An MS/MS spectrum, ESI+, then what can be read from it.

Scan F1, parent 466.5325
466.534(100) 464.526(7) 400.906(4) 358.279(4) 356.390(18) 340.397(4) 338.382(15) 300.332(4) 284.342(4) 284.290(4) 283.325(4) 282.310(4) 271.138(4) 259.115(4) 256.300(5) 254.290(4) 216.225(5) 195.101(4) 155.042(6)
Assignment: Tentative composition C32H68N+. It comes off at 11.7 min.

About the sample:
Source: Trachymyrmex septentrionalis
Mass spectrometer: impact
Preparation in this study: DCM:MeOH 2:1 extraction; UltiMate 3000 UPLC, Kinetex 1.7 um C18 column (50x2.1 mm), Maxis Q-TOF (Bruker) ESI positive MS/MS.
Material: ant
Extract: dichloromethane-methanol 2:1
Treatment: Trichoderma sp. JKS1879
Project: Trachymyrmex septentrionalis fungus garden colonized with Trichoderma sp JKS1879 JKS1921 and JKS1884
Tags: Fungus garden, Trichoderma
Accession: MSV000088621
